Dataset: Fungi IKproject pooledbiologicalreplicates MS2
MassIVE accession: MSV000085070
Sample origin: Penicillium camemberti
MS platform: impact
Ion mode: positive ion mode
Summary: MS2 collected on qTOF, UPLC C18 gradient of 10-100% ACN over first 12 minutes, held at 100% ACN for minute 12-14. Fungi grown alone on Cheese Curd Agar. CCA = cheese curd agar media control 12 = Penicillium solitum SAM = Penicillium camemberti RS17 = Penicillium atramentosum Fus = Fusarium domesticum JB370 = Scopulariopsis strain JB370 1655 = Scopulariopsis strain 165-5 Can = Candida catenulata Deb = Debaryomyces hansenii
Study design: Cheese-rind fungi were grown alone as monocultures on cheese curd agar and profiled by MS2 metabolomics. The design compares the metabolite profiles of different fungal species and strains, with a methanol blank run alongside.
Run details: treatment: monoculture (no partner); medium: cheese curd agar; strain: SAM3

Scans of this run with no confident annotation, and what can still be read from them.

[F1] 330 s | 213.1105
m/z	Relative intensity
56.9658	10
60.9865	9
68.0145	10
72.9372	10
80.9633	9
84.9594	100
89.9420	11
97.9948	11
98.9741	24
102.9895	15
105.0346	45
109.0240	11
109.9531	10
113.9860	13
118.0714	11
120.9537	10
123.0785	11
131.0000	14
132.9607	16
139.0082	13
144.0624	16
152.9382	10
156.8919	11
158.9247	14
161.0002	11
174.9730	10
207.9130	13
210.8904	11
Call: No confident match or formula.

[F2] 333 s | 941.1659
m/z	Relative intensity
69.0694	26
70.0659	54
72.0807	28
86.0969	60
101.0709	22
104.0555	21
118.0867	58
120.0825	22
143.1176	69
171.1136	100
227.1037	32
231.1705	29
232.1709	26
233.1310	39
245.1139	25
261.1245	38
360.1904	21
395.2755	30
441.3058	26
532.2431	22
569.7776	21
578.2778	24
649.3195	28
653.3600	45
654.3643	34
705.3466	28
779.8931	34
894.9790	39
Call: Small ions: 118.0867 C5H12NO2+, 101.0709 C4H9N2O+, 86.0969 C5H12N+, 72.0807 C4H10N+, 70.0659 C4H8N+, 69.0694 C5H9+. Commonly read as 86.0969 (leucine or isoleucine immonium), 70.0659 (proline immonium), though other structures fit.

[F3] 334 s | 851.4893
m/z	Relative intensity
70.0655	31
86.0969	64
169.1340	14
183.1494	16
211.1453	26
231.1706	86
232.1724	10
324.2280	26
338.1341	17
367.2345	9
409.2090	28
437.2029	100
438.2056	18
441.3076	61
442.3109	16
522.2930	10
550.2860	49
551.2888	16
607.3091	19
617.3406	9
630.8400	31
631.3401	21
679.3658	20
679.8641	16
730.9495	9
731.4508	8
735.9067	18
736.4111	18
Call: Small ions: 86.0969 C5H12N+, 70.0655 C4H8N+. Commonly read as 86.0969 (leucine or isoleucine immonium), 70.0655 (proline immonium), though other structures fit.

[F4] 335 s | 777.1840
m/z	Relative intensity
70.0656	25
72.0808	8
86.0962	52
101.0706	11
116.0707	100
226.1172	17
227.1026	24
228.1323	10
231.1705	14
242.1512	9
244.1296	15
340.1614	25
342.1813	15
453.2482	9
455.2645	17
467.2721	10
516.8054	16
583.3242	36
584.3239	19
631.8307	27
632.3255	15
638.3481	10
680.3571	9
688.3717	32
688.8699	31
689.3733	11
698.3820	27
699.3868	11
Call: Small ions: 116.0707 C5H10NO2+, 101.0706 C4H9N2O+, 86.0962 C5H12N+, 72.0808 C4H10N+, 70.0656 C4H8N+. Commonly read as 86.0962 (leucine or isoleucine immonium), 70.0656 (proline immonium), though other structures fit.

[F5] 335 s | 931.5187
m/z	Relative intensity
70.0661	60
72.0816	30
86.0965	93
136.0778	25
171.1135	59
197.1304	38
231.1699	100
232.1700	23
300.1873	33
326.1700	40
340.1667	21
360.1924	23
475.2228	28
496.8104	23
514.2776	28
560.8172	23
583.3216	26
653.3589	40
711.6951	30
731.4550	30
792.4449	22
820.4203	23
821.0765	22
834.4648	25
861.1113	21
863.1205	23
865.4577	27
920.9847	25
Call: Small ions: 86.0965 C5H12N+, 72.0816 C4H10N+, 70.0661 C4H8N+. Commonly read as 86.0965 (leucine or isoleucine immonium), 70.0661 (proline immonium), though other structures fit.

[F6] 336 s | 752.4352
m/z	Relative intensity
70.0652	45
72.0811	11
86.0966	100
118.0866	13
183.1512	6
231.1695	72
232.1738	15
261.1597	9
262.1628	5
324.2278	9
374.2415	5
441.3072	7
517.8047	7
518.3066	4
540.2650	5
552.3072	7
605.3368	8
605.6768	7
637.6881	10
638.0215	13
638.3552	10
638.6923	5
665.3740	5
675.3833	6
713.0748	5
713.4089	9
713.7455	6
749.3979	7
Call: Small ions: 118.0866 C5H12NO2+, 86.0966 C5H12N+, 72.0811 C4H10N+, 70.0652 C4H8N+. Commonly read as 86.0966 (leucine or isoleucine immonium), 70.0652 (proline immonium), though other structures fit.

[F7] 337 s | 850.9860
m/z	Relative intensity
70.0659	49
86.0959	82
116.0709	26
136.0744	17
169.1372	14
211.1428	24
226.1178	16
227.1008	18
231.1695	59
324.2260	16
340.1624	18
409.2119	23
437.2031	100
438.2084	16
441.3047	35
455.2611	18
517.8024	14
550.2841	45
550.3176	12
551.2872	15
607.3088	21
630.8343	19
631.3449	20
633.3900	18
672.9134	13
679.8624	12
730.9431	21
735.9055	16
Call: Small ions: 116.0709 C5H10NO2+, 86.0959 C5H12N+, 70.0659 C4H8N+. Commonly read as 86.0959 (leucine or isoleucine immonium), 70.0659 (proline immonium), though other structures fit.

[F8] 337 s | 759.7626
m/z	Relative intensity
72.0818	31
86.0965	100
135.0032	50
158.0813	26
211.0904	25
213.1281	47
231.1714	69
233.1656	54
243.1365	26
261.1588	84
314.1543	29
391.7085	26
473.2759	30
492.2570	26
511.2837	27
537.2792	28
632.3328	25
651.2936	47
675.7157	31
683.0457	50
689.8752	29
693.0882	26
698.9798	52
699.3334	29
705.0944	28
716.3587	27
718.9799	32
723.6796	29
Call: Small ions: 86.0965 C5H12N+, 72.0818 C4H10N+. Commonly read as 86.0965 (leucine or isoleucine immonium), though other structures fit.

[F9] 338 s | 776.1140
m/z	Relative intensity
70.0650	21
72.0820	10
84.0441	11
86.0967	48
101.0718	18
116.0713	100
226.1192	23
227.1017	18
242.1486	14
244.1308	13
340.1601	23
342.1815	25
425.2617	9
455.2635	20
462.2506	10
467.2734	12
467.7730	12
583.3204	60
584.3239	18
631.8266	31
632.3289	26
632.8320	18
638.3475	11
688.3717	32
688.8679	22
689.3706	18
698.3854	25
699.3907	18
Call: Small ions: 116.0713 C5H10NO2+, 101.0718 C4H9N2O+, 86.0967 C5H12N+, 84.0441 C4H6NO+, 72.0820 C4H10N+, 70.0650 C4H8N+. Commonly read as 86.0967 (leucine or isoleucine immonium), 70.0650 (proline immonium), though other structures fit.

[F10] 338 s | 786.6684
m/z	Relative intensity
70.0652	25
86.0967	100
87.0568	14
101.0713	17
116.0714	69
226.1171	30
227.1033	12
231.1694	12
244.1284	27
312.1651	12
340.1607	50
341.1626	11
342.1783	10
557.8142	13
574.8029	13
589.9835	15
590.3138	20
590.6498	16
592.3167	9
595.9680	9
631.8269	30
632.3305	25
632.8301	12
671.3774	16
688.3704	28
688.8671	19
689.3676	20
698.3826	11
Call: Small ions: 116.0714 C5H10NO2+, 101.0713 C4H9N2O+, 86.0967 C5H12N+, 70.0652 C4H8N+. Commonly read as 86.0967 (leucine or isoleucine immonium), 70.0652 (proline immonium), though other structures fit.

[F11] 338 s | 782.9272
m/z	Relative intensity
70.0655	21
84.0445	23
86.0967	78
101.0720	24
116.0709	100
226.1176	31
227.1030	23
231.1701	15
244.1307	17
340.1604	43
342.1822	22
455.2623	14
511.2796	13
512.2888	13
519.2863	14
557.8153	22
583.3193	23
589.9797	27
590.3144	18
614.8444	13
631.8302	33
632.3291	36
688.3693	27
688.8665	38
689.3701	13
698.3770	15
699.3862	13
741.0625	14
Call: Small ions: 116.0709 C5H10NO2+, 101.0720 C4H9N2O+, 86.0967 C5H12N+, 84.0445 C4H6NO+, 70.0655 C4H8N+. Commonly read as 86.0967 (leucine or isoleucine immonium), 84.0445 (glutamate or glutamine fragment), 70.0655 (proline immonium), though other structures fit.

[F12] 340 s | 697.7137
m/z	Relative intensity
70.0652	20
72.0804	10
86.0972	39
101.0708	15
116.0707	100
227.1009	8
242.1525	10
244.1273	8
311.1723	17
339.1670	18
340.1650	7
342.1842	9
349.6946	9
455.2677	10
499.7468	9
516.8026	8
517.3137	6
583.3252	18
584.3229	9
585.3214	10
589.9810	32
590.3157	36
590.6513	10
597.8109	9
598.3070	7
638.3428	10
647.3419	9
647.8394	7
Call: Small ions: 116.0707 C5H10NO2+, 101.0708 C4H9N2O+, 86.0972 C5H12N+, 72.0804 C4H10N+, 70.0652 C4H8N+. Commonly read as 86.0972 (leucine or isoleucine immonium), 70.0652 (proline immonium), though other structures fit.

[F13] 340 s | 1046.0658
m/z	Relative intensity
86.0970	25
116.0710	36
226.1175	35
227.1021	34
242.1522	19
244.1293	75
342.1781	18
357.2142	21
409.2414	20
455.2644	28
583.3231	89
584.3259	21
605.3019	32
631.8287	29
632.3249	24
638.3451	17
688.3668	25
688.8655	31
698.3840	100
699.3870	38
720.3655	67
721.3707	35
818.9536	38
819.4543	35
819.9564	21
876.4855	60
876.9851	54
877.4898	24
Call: Small ions: 116.0710 C5H10NO2+, 86.0970 C5H12N+. Commonly read as 86.0970 (leucine or isoleucine immonium), though other structures fit.

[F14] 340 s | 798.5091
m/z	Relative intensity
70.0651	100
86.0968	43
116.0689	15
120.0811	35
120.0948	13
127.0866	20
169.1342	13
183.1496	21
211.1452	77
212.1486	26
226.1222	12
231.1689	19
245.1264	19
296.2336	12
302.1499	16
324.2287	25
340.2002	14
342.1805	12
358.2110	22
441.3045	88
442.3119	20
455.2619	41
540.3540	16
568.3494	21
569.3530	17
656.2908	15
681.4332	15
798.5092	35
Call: Small ions: 120.0811 C8H10N+, 86.0968 C5H12N+, 70.0651 C4H8N+. Commonly read as 120.0811 (phenylalanine immonium), 86.0968 (leucine or isoleucine immonium), 70.0651 (proline immonium), though other structures fit.

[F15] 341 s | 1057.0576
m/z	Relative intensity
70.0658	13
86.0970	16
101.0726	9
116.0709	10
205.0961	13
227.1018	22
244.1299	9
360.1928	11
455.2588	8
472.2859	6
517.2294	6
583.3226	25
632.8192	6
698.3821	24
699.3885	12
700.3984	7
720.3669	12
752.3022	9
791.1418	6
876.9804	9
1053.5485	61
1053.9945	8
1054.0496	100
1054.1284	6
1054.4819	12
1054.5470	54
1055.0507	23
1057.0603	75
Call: Small ions: 116.0709 C5H10NO2+, 86.0970 C5H12N+, 70.0658 C4H8N+. Commonly read as 86.0970 (leucine or isoleucine immonium), though other structures fit.

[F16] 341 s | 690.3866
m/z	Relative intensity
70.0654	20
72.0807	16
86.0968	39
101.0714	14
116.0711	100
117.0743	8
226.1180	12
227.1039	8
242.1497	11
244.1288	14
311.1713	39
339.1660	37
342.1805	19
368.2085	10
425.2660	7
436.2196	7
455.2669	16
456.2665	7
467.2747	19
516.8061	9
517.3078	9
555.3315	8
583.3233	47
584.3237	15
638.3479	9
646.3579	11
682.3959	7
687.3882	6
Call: Small ions: 116.0711 C5H10NO2+, 101.0714 C4H9N2O+, 86.0968 C5H12N+, 72.0807 C4H10N+, 70.0654 C4H8N+. Commonly read as 86.0968 (leucine or isoleucine immonium), 70.0654 (proline immonium), though other structures fit.

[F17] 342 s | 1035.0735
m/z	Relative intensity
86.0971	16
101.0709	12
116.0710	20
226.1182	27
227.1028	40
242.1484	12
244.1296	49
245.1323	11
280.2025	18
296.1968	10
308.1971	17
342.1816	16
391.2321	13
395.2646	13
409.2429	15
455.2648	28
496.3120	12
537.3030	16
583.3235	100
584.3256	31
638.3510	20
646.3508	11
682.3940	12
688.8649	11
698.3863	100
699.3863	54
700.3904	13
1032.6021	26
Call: Small ions: 116.0710 C5H10NO2+, 101.0709 C4H9N2O+, 86.0971 C5H12N+. Commonly read as 86.0971 (leucine or isoleucine immonium), though other structures fit.

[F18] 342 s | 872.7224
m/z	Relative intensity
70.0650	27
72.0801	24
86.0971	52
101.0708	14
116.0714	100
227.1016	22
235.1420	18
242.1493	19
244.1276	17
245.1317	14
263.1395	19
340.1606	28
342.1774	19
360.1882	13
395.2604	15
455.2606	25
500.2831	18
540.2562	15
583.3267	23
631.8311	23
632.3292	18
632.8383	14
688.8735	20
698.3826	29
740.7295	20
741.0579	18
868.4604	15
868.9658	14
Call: Small ions: 116.0714 C5H10NO2+, 101.0708 C4H9N2O+, 86.0971 C5H12N+, 72.0801 C4H10N+, 70.0650 C4H8N+. Commonly read as 86.0971 (leucine or isoleucine immonium), 70.0650 (proline immonium), though other structures fit.

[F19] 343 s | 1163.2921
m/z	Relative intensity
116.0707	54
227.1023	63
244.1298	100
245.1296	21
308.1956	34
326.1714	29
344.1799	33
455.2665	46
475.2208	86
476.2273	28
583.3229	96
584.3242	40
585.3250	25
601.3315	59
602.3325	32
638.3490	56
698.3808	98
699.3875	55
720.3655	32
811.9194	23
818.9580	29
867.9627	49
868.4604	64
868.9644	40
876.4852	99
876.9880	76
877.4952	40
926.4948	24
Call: Small ions: 116.0707 C5H10NO2+.
